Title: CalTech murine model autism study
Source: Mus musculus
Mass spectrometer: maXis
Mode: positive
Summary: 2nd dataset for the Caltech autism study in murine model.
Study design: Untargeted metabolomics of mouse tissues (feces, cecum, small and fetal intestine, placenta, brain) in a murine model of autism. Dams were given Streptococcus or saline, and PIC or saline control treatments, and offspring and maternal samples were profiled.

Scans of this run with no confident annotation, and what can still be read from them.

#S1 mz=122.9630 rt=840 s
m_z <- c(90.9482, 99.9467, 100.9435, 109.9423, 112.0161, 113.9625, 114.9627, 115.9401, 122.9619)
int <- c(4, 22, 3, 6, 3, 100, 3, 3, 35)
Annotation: Reads as inorganic or metal-containing ion. Estimated probability 0.80.

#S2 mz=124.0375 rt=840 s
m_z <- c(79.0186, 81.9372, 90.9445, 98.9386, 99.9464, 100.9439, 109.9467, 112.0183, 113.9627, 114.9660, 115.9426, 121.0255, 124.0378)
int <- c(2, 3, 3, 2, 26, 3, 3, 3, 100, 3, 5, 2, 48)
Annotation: Reads as inorganic or metal-containing ion. Estimated probability 0.80.

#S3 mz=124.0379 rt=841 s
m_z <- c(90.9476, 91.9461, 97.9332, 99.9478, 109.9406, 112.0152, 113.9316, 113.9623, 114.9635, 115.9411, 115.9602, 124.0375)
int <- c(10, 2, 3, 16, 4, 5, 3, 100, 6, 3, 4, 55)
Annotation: Reads as inorganic or metal-containing ion. Estimated probability 0.80.

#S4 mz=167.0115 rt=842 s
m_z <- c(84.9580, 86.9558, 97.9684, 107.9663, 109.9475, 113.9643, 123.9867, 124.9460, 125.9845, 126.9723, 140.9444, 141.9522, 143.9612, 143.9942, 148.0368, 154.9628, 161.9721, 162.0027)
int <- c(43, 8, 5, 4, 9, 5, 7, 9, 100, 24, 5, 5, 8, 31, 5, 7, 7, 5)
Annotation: Probably not a sample metabolite as such: calcium adduct ion, CaC5H7N2O2+. Estimated probability 0.87.

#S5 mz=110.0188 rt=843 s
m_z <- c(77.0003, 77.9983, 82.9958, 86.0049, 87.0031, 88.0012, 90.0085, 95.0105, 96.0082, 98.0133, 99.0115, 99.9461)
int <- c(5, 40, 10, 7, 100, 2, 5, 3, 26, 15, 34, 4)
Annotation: Probably not a sample metabolite as such: magnesium adduct ion, MgC2H7O2Na+. Estimated probability 0.81.

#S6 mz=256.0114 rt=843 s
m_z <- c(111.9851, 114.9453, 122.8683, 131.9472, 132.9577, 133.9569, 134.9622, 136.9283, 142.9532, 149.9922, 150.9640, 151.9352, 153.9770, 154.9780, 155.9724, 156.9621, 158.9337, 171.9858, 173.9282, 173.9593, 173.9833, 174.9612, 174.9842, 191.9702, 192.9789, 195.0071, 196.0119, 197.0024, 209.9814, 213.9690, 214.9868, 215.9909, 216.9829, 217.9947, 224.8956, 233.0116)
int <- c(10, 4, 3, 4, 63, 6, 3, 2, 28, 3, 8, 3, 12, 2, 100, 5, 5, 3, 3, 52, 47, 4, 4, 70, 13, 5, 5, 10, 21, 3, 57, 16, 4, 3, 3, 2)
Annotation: Reads as inorganic or metal-containing ion. Estimated probability 0.80.

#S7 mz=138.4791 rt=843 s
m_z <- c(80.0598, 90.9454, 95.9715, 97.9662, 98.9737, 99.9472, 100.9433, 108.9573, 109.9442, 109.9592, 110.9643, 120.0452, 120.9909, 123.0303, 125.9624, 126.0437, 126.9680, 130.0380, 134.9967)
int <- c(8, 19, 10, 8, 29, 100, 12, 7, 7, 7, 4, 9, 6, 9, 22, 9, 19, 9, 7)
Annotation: Reads as inorganic or metal-containing ion. Estimated probability 0.80.

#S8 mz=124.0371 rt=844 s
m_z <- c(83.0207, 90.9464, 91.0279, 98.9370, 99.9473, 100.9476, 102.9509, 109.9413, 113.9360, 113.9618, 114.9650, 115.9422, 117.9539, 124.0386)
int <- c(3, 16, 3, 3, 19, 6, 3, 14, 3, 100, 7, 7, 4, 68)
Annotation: Reads as inorganic or metal-containing ion. Estimated probability 0.80.

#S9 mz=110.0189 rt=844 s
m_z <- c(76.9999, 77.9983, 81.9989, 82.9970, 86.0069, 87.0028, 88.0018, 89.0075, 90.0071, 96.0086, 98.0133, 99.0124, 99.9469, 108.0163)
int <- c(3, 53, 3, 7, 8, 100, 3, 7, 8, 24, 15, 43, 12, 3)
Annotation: Probably not a sample metabolite as such: magnesium adduct ion, MgC2H7O2Na+. Estimated probability 0.81.

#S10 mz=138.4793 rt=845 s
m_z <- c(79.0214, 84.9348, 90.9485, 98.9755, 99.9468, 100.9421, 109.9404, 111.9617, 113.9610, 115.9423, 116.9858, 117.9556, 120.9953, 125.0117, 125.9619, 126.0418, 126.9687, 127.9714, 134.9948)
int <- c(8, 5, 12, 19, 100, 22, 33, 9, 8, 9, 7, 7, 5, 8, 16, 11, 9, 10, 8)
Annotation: Reads as inorganic or metal-containing ion. Estimated probability 0.80.

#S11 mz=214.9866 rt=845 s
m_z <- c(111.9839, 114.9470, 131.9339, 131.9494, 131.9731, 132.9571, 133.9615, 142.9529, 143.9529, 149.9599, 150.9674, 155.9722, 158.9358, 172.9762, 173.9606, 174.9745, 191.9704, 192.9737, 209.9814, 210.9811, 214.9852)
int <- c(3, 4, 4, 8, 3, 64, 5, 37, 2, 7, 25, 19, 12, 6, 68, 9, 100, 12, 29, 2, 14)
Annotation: Reads as inorganic or metal-containing ion. Estimated probability 0.80.

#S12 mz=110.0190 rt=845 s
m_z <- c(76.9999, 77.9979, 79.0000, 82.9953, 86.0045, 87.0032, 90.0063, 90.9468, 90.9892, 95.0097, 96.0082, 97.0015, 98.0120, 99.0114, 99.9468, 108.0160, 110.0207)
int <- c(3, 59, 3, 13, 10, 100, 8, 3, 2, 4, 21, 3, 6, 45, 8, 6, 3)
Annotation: Probably not a sample metabolite as such: magnesium adduct ion, MgC2H7O2Na+. Estimated probability 0.81.

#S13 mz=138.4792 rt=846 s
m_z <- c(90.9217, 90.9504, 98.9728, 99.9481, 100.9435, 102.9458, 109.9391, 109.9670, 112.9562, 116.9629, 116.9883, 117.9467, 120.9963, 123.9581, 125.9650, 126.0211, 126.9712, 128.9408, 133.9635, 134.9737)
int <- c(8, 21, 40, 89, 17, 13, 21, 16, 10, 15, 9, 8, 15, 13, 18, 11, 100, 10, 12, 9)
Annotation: Reads as inorganic or metal-containing ion. This scan alone may not settle the call. Estimated probability 0.78.

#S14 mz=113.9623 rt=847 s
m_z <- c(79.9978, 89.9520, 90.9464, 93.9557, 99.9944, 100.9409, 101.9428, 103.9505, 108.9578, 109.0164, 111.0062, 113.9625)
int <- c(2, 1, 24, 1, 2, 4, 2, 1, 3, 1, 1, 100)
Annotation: Probably not a sample metabolite as such: iron adduct ion, FeC2H4NO+. This scan alone may not settle the call. Estimated probability 0.50.

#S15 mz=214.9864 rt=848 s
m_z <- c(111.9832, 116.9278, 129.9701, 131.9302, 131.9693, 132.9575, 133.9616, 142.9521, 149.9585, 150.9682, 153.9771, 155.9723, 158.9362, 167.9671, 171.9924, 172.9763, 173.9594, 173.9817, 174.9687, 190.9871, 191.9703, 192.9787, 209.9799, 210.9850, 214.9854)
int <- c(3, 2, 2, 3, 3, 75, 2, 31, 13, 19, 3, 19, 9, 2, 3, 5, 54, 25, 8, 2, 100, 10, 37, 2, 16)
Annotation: Reads as inorganic or metal-containing ion. Estimated probability 0.80.

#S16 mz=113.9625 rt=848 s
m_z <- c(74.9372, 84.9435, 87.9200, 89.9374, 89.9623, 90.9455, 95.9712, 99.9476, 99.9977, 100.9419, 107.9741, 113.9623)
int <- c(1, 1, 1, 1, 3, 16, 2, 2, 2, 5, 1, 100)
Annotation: Probably not a sample metabolite as such: iron adduct ion, FeC2H4NO+. This scan alone may not settle the call. Estimated probability 0.83.
